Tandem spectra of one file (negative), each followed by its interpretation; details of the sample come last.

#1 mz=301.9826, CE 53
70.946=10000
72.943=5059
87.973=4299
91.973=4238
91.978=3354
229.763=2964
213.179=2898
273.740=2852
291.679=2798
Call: Reads as inorganic or metal-containing ion. RT = 9.8 min

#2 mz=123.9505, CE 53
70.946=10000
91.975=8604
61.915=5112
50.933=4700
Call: Reads as inorganic or metal-containing ion. RT = 9.8 min

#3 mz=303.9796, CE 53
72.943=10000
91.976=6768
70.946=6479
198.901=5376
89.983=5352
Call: Reads as inorganic or metal-containing ion. RT = 9.8 min

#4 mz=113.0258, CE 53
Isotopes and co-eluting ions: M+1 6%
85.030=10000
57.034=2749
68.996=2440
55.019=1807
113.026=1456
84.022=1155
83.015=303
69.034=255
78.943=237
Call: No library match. No confident formula. RT = 9.9 min

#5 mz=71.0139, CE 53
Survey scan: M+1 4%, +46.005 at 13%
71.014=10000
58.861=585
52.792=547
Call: Composition C3H3O2-; not identified further. May be an in-source fragment. RT = 9.9 min

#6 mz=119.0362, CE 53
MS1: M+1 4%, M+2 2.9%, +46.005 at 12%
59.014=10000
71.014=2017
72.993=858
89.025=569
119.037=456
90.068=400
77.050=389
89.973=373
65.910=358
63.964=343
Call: Best ion formula, uncertain: C5H3N4-. This ion alone may not settle the call. Some main peaks are unassigned, so the spectrum may be mixed. RT = 9.9 min

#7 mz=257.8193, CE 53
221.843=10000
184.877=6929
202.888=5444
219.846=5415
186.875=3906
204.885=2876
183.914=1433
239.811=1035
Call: Reads as inorganic or metal-containing ion. RT = 9.9 min

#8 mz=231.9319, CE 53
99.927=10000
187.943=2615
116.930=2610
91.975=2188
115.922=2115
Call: Reads as inorganic or metal-containing ion. RT = 9.9 min

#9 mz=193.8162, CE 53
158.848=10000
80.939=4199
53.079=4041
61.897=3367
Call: Reads as inorganic or metal-containing ion. RT = 9.9 min

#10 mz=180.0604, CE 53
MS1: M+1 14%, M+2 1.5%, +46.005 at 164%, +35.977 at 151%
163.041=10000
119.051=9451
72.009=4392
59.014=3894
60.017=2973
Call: Best ion formula, uncertain: C7H7N4O2-. What was isolated is the M+1 isotope of that ion. RT = 9.9 min

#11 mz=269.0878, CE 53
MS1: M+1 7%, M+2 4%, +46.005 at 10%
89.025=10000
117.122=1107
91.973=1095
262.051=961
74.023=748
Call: Best ion formula, uncertain: C9H17O9-. RT = 9.9 min.
Fragment ions: 89.025 C3H5O3-

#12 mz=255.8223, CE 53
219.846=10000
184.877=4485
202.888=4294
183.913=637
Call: Reads as inorganic or metal-containing ion. RT = 9.9 min

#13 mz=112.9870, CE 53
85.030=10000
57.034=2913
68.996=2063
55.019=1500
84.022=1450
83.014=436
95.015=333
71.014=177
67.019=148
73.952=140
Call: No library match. No confident formula. The spectrum may be mixed. RT = 9.9 min

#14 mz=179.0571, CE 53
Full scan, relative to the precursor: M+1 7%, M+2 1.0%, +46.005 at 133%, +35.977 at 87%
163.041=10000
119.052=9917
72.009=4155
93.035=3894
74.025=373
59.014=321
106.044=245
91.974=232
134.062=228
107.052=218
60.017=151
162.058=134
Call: Composition C7H7N4O2-; not identified further. A better scan would help confirm this. Some main peaks are unassigned, so the spectrum may be mixed. RT = 10.0 min

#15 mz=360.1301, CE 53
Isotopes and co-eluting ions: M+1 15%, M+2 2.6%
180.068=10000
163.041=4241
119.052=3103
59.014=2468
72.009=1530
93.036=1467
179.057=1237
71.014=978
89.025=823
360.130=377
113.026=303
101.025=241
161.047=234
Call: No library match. No confident formula. Precursor loses C6H12O6 to 180.068. RT = 10.0 min

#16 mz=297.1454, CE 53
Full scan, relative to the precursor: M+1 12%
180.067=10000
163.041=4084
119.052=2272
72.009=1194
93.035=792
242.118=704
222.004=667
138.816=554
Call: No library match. No confident formula. RT = 10.0 min

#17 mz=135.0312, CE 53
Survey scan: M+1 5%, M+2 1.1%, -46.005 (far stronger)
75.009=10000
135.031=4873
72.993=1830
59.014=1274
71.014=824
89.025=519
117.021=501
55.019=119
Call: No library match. No confident formula. RT = 10.0 min

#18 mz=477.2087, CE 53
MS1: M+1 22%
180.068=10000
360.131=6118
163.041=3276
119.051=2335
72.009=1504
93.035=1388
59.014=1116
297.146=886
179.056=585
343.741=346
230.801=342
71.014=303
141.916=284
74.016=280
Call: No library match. Ranked ion formulas (unconfirmed): C20H33N2O11-, score 0.74. If right, neutral C20H34N2O11, [M-H]-. Under C20H33N2O11-: main product ions: 360.131 C15H22NO9-, 297.146 C14H21N2O5-, 180.068 C9H10NO3-, 179.056 C6H11O6-, 163.041 C9H7O3-, 119.051 C8H7O-, 93.035 C6H5O-, 72.009 C2H2NO2-, 59.014 C2H3O2-. RT = 10.1 min

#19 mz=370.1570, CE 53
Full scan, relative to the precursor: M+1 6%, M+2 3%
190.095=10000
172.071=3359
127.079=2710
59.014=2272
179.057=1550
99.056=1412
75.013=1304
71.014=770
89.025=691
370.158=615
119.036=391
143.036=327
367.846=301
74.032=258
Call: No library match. No confident formula. Precursor loses C6H12O6 to 190.095. RT = 10.1 min

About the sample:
Organism or sample type: Rattus norvegicus
Acquired on: Thermo Q Exactive Orbitrap
Study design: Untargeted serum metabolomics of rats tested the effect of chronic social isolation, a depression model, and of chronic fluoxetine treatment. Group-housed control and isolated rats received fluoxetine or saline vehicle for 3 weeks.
Health: chronic social isolation (depression model)
Treatment: vehicle (saline)
Material: serum
Time: 3 weeks treatment
Sample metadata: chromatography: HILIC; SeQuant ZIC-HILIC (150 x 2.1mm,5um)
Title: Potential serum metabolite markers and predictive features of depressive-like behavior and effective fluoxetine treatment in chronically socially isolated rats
